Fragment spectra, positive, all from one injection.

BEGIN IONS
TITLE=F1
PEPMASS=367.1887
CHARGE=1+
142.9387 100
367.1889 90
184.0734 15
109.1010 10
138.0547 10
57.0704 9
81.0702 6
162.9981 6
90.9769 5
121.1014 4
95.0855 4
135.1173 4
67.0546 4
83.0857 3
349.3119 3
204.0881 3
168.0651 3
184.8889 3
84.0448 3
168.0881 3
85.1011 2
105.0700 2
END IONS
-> Tentative composition C16H32O7P+. This spectrum alone may not be enough to confirm it. It comes off at 5.2 min.

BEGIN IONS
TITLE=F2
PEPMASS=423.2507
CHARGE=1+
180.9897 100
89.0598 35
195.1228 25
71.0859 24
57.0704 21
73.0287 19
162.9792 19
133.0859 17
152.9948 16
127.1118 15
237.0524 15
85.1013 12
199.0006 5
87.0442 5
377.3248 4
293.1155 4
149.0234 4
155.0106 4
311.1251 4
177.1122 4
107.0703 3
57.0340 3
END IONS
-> Tentative composition C20H40O7P+. It comes off at 5.1 min.
Peaks:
m/z 293.1155 C12H22O6P+
m/z 237.0524 C8H14O6P+
m/z 199.0006 C4H8O7P+
m/z 180.9897 C4H6O6P+
m/z 162.9792 C4H4O5P+
m/z 155.0106 C3H8O5P+
m/z 152.9948 C3H6O5P+
m/z 149.0234 C8H5O3+
m/z 133.0859 C6H13O3+
m/z 127.1118 C8H15O+
m/z 89.0598 C4H9O2+
m/z 87.0442 C4H7O2+
m/z 85.1013 C6H13+
m/z 73.0287 C3H5O2+
m/z 71.0859 C5H11+
m/z 57.0704 C4H9+
Ranked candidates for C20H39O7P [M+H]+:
(1,4-dioctoxy-1,4-dioxobutan-2-yl)phosphonic acid, CCCCCCCCOC(=O)CC(C(=O)OCCCCCCCC)P(=O)(O)O: 13%
dibutyl 2-dibutoxyphosphorylbutanedioate, CCCCOC(=O)CC(C(=O)OCCCC)P(=O)(OCCCC)OCCCC: 9%
something else: 78%

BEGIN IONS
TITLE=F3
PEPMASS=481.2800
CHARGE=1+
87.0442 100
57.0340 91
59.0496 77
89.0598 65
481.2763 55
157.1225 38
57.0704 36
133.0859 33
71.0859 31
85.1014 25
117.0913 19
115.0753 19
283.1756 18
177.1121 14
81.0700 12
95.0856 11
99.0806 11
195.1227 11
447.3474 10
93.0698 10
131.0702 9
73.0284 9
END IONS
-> Ion C24H42NaO8+, likely [M+Na]+ of C24H42O8; structure open. This ion alone may not settle the call. It comes off at 5.1 min.
Peaks:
m/z 481.2763 C24H42NaO8+ precursor
m/z 283.1756 C12H27O7+
m/z 195.1227 C8H19O5+
m/z 177.1121 C8H17O4+
m/z 157.1225 C9H17O2+
m/z 133.0859 C6H13O3+
m/z 131.0702 C6H11O3+
m/z 117.0913 C6H13O2+
m/z 115.0753 C6H11O2+
m/z 99.0806 C6H11O+
m/z 95.0856 C7H11+
m/z 93.0698 C7H9+
m/z 89.0598 C4H9O2+
m/z 87.0442 C4H7O2+
m/z 85.1014 C6H13+
m/z 81.0700 C6H9+
m/z 73.0284 C3H5O2+
m/z 71.0859 C5H11+
m/z 59.0496 C3H7O+
m/z 57.0704 C4H9+
m/z 57.0340 C3H5O+

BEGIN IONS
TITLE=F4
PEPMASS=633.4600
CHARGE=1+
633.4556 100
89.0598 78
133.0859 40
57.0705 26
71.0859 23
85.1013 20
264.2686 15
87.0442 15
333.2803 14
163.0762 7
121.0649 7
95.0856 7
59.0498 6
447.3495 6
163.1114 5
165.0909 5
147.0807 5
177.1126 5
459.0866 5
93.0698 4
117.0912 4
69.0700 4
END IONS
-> Low-mass fragments fit 117.0912 C6H13O2+, 95.0856 C7H11+, 93.0698 C7H9+, 89.0598 C4H9O2+, 87.0442 C4H7O2+, 85.1013 C6H13+, 71.0859 C5H11+, 69.0700 C5H9+, 59.0498 C3H7O+, 57.0705 C4H9+. No formula scored well. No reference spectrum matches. It comes off at 5.1 min.

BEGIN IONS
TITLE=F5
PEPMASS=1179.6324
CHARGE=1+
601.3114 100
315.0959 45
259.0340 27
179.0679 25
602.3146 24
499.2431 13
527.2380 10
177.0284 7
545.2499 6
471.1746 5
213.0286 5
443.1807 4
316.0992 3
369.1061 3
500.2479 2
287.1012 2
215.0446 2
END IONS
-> Tentative composition C56H102NaO20P2+. This ion alone may not settle the call. Much of the strong signal is not assigned to this ion. It comes off at 5.1 min.

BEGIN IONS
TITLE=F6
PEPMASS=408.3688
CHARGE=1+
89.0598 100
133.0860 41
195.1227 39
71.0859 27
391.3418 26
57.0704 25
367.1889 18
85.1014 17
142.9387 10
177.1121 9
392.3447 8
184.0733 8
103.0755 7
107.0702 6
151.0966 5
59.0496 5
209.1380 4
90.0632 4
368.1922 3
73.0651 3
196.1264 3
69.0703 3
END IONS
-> [M+NH4]+ of C22H46O5; a weak lead is 2-[2-[2-(2-tetradecoxyethoxy)ethoxy]ethoxy]ethanol, CCCCCCCCCCCCCCOCCOCCOCCOCCO or something close to it. It comes off at 5.2 min.
Peaks:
m/z 391.3418 C22H47O5+
m/z 209.1380 C9H21O5+
m/z 195.1227 C8H19O5+
m/z 151.0966 C6H15O4+
m/z 107.0702 C4H11O3+
m/z 103.0755 C5H11O2+
m/z 85.1014 C6H13+
m/z 71.0859 C5H11+
m/z 59.0496 C3H7O+
m/z 57.0704 C4H9+
Ranked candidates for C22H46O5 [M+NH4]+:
2-[2-[2-(2-tetradecoxyethoxy)ethoxy]ethoxy]ethanol, CCCCCCCCCCCCCCOCCOCCOCCOCCO: 68%
something else: 32%

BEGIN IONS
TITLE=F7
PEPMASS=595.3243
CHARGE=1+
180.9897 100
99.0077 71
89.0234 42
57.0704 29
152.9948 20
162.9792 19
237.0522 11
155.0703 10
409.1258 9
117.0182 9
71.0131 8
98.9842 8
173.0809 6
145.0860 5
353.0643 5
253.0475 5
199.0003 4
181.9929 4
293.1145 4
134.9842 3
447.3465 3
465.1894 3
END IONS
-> Tentative composition C28H52O11P+. It comes off at 5.2 min.
Peaks:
m/z 409.1258 C16H26O10P+
m/z 353.0643 C12H18O10P+
m/z 253.0475 C8H14O7P+
m/z 237.0522 C8H14O6P+
m/z 180.9897 C4H6O6P+
m/z 173.0809 C8H13O4+
m/z 162.9792 C4H4O5P+
m/z 155.0703 C8H11O3+
m/z 152.9948 C3H6O5P+
m/z 145.0860 C7H13O3+
m/z 117.0182 C4H5O4+
m/z 99.0077 C4H3O3+
m/z 98.9842 H4O4P+
m/z 89.0234 C3H5O3+
m/z 71.0131 C3H3O2+
m/z 57.0704 C4H9+

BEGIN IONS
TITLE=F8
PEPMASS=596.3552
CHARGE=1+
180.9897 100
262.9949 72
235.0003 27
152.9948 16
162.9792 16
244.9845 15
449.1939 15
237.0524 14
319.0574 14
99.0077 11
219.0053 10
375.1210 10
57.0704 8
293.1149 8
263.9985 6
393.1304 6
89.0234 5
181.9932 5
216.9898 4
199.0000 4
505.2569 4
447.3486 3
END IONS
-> Ion C28H55NO10P+, likely [M+NH4]+ of C28H51O10P; structure open. It comes off at 5.1 min.
Peaks:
m/z 319.0574 C12H16O8P+
m/z 293.1149 C12H22O6P+
m/z 262.9949 C8H8O8P+
m/z 244.9845 C8H6O7P+
m/z 237.0524 C8H14O6P+
m/z 235.0003 C7H8O7P+
m/z 219.0053 C7H8O6P+
m/z 216.9898 C7H6O6P+
m/z 180.9897 C4H6O6P+
m/z 162.9792 C4H4O5P+
m/z 152.9948 C3H6O5P+
m/z 99.0077 C4H3O3+
m/z 89.0234 C3H5O3+
m/z 57.0704 C4H9+
Ranked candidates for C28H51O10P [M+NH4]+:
CCCCOC(=O)CC(C(=O)OCCCC)P(=O)(OCCCC)C(CC(=O)OCCCC)C(=O)OCCCC (in silico): 16%
something else: 84%

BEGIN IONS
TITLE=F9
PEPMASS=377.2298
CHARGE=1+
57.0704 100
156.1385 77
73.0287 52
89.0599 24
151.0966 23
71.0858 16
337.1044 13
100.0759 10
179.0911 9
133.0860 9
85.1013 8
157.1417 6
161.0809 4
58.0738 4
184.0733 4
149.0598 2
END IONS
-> Tentative composition C22H33O5+. May be an in-source fragment. It comes off at 5.2 min.
Peaks:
m/z 179.0911 C7H15O5+
m/z 151.0966 C6H15O4+
m/z 85.1013 C6H13+
m/z 73.0287 C3H5O2+
m/z 71.0858 C5H11+
m/z 57.0704 C4H9+

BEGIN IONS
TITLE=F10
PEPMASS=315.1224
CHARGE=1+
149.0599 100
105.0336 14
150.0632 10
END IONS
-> [M+H]+ of C18H18O5, probably Diethylene glycol dibenzoate, O=C(OCCOCCOC(=O)c1ccccc1)c1ccccc1. It comes off at 5.1 min.
Peaks:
m/z 149.0599 C9H9O2+ (piece *CCOC(=O)c1ccccc1)
m/z 105.0336 C7H5O+ benzoyl
Ranked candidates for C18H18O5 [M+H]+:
Diethylene glycol dibenzoate, O=C(OCCOCCOC(=O)c1ccccc1)c1ccccc1: 84%
something else: 16%

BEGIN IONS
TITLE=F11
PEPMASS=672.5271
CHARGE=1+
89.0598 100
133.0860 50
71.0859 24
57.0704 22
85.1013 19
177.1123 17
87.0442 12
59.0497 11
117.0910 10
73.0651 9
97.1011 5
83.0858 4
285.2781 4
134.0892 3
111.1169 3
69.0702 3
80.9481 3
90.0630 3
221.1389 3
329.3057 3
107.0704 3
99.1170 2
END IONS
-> [M+NH4]+ of C34H70O11; a weak lead is CCCCCCCCCCCCCCOCCOCCOCCOCCOCCOCCOCCOCCOCCOCCO or something close to it. Likely class: Organooxygen compounds. It comes off at 5.1 min.
Peaks:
m/z 177.1123 C8H17O4+
m/z 133.0860 C6H13O3+
m/z 117.0910 C6H13O2+
m/z 97.1011 C7H13+
m/z 89.0598 C4H9O2+
m/z 87.0442 C4H7O2+
m/z 85.1013 C6H13+
m/z 73.0651 C4H9O+
m/z 71.0859 C5H11+
m/z 59.0497 C3H7O+
m/z 57.0704 C4H9+
Ranked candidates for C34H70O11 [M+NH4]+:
CCCCCCCCCCCCCCOCCOCCOCCOCCOCCOCCOCCOCCOCCOCCO: 59%
something else: 41%

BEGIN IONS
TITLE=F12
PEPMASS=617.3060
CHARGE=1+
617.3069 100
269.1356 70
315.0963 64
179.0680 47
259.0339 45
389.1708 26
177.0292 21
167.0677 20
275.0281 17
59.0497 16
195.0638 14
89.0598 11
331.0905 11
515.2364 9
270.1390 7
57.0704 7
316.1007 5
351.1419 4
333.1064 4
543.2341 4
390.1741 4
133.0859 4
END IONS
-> Low-mass fragments fit 89.0598 C4H9O2+, 59.0497 C3H7O+, 57.0704 C4H9+. No formula scored well. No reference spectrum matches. It comes off at 5.2 min.

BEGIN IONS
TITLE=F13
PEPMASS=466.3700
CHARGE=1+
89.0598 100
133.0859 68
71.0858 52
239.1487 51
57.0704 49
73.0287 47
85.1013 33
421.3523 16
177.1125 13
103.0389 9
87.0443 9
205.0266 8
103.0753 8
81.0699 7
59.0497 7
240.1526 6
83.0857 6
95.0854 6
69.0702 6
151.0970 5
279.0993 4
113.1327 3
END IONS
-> Low-mass fragments fit 103.0389 C4H7O3+, 95.0854 C7H11+, 89.0598 C4H9O2+, 87.0443 C4H7O2+, 85.1013 C6H13+, 83.0857 C6H11+, 81.0699 C6H9+, 73.0287 C3H5O2+, 71.0858 C5H11+, 69.0702 C5H9+, 59.0497 C3H7O+, 57.0704 C4H9+. No formula scored well. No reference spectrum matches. It comes off at 5.1 min.

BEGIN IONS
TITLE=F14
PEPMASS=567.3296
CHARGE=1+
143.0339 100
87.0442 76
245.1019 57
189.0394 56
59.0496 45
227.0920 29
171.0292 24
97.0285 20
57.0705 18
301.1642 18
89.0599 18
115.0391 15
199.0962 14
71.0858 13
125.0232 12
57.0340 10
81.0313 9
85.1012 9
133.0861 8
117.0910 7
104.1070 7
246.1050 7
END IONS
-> Low-mass fragments fit 115.0391 C5H7O3+, 104.1070 C5H14NO+, 89.0599 C4H9O2+, 87.0442 C4H7O2+, 85.1012 C6H13+, 71.0858 C5H11+, 59.0496 C3H7O+, 57.0705 C4H9+, 57.0340 C3H5O+. Candidate ion formulas, none certain: C32H48NaO7+ 0.21; C34H47O7+ 0.14. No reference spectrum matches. It comes off at 5.2 min.

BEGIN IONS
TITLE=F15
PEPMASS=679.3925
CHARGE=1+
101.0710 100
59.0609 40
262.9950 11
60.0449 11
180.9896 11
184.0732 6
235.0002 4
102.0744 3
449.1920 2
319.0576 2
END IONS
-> Low-mass fragments fit 101.0710 C4H9N2O+, 60.0449 C2H6NO+, 59.0609 C2H7N2+. No formula scored well. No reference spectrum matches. It comes off at 5.1 min.

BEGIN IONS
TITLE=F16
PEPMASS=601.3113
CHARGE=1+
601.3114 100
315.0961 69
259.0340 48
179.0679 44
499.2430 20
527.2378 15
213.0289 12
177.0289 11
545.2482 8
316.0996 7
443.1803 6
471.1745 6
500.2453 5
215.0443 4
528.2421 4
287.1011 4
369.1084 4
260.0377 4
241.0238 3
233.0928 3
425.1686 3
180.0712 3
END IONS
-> Ion C28H51NaO10P+, likely [M+Na]+ of C28H51O10P; structure open. It comes off at 5.1 min.
Peaks:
m/z 601.3114 C28H51NaO10P+ precursor
m/z 545.2482 C24H43NaO10P+
m/z 527.2378 C24H41NaO9P+
m/z 471.1745 C20H33NaO9P+
m/z 443.1803 C19H33NaO8P+
m/z 425.1686 C19H31NaO7P+
m/z 369.1084 C15H23NaO7P+
m/z 315.0961 C12H21NaO6P+
m/z 287.1011 C11H21NaO5P+
m/z 259.0340 C8H13NaO6P+
m/z 241.0238 C8H11NaO5P+
m/z 215.0443 C7H13NaO4P+
m/z 213.0289 C7H11NaO4P+
m/z 179.0679 C8H12NaO3+
m/z 177.0289 C4H11NaO4P+

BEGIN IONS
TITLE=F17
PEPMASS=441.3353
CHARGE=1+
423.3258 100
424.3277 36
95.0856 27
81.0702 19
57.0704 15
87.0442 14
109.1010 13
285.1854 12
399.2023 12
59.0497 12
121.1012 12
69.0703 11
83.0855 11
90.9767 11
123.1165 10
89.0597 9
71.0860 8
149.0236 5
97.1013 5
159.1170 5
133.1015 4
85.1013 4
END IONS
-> Ion C29H45O3+, likely [M+H]+ of C29H44O3; structure open. It comes off at 5.2 min.
Peaks:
m/z 423.3258 C29H43O2+
m/z 285.1854 C19H25O2+
m/z 159.1170 C12H15+
m/z 149.0236 C8H5O3+
m/z 133.1015 C10H13+
m/z 123.1165 C9H15+
m/z 121.1012 C9H13+
m/z 109.1010 C8H13+
m/z 97.1013 C7H13+
m/z 95.0856 C7H11+
m/z 87.0442 C4H7O2+
m/z 85.1013 C6H13+
m/z 83.0855 C6H11+
m/z 81.0702 C6H9+
m/z 71.0860 C5H11+
m/z 69.0703 C5H9+
m/z 59.0497 C3H7O+
m/z 57.0704 C4H9+

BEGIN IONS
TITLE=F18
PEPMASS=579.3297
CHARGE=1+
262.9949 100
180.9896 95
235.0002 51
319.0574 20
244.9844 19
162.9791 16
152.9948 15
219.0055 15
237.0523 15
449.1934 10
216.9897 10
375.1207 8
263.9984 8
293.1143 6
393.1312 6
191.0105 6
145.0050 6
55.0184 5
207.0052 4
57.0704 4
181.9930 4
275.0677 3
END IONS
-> Tentative composition C28H52O10P+. It comes off at 5.1 min.
Peaks:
m/z 449.1934 C20H34O9P+
m/z 393.1312 C16H26O9P+
m/z 293.1143 C12H22O6P+
m/z 262.9949 C8H8O8P+
m/z 244.9844 C8H6O7P+
m/z 237.0523 C8H14O6P+
m/z 235.0002 C7H8O7P+
m/z 219.0055 C7H8O6P+
m/z 216.9897 C7H6O6P+
m/z 207.0052 C6H8O6P+
m/z 191.0105 C6H8O5P+
m/z 180.9896 C4H6O6P+
m/z 162.9791 C4H4O5P+
m/z 152.9948 C3H6O5P+
m/z 145.0050 C5H6O3P+
m/z 57.0704 C4H9+
m/z 55.0184 C3H3O+

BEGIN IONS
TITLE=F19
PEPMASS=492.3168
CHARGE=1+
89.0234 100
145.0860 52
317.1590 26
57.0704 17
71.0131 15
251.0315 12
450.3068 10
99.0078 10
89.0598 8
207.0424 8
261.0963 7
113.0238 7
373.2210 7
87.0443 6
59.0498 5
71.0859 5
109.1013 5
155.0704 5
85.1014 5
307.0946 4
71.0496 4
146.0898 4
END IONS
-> Ion C24H46NO9+, likely [M+NH4]+ of C24H42O9; structure open. It comes off at 5.0 min.
Peaks:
m/z 450.3068 C22H44NO8+
m/z 373.2210 C19H33O7+
m/z 317.1590 C15H25O7+
m/z 261.0963 C11H17O7+
m/z 155.0704 C8H11O3+
m/z 145.0860 C7H13O3+
m/z 113.0238 C5H5O3+
m/z 109.1013 C8H13+
m/z 99.0078 C4H3O3+
m/z 89.0598 C4H9O2+
m/z 89.0234 C3H5O3+
m/z 87.0443 C4H7O2+
m/z 85.1014 C6H13+
m/z 71.0859 C5H11+
m/z 71.0496 C4H7O+
m/z 71.0131 C3H3O2+
m/z 59.0498 C3H7O+
m/z 57.0704 C4H9+
Ranked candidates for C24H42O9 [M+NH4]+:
CCCCOC(=O)CC(OC(CC(=O)OCCCC)C(=O)OCCCC)C(=O)OCCCC (in silico): 11%
something else: 89%

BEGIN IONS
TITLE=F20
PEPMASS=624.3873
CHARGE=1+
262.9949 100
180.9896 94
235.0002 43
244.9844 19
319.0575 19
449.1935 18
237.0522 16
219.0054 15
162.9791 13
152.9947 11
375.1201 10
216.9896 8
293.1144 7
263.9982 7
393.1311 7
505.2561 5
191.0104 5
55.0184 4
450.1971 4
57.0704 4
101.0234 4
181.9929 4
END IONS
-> Tentative composition C30H59NO10P+. It comes off at 5.1 min.
Peaks:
m/z 319.0575 C12H16O8P+
m/z 293.1144 C12H22O6P+
m/z 262.9949 C8H8O8P+
m/z 244.9844 C8H6O7P+
m/z 237.0522 C8H14O6P+
m/z 235.0002 C7H8O7P+
m/z 219.0054 C7H8O6P+
m/z 216.9896 C7H6O6P+
m/z 191.0104 C6H8O5P+
m/z 180.9896 C4H6O6P+
m/z 162.9791 C4H4O5P+
m/z 152.9947 C3H6O5P+
m/z 55.0184 C3H3O+

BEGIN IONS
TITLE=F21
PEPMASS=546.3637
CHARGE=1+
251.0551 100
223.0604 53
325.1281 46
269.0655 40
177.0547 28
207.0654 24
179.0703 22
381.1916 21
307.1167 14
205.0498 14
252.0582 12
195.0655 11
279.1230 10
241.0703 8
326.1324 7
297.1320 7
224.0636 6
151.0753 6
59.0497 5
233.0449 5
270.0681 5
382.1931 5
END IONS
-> Ion C28H52NO9+, likely [M+NH4]+ of C28H48O9; structure open. It comes off at 5.2 min.
Peaks:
m/z 297.1320 C15H21O6+
m/z 279.1230 C15H19O5+
m/z 269.0655 C12H13O7+
m/z 251.0551 C12H11O6+
m/z 241.0703 C11H13O6+
m/z 233.0449 C12H9O5+
m/z 223.0604 C11H11O5+
m/z 207.0654 C11H11O4+
m/z 205.0498 C11H9O4+
m/z 195.0655 C10H11O4+
m/z 179.0703 C10H11O3+
m/z 177.0547 C10H9O3+
m/z 151.0753 C9H11O2+
m/z 59.0497 C3H7O+

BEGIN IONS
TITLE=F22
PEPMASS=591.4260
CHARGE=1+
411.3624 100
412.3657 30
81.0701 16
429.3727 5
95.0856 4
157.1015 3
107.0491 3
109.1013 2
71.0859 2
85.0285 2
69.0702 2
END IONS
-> [M+H]+ of C35H58O7; a weak lead is CCC(CCC(C)C1CCC2C3C(=O)C=C4CC(OC5OC(CO)C(O)C(O)C5O)CCC4(C)C3CCC12C)C(C)C or something close to it. It comes off at 5.1 min.
Peaks:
m/z 429.3727 C29H49O2+
m/z 411.3624 C29H47O+
m/z 81.0701 C6H9+
Ranked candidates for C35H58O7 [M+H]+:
CCC(CCC(C)C1CCC2C3C(=O)C=C4CC(OC5OC(CO)C(O)C(O)C5O)CCC4(C)C3CCC12C)C(C)C: 67%
something else: 33%

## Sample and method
Source: Homo sapiens
Acquired on: Q Exactive
Method: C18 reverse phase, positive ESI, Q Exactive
Extract: ethanol-water (9:1)
Time: day 1
Tags: SEED, untargeted metabolomics, fecal
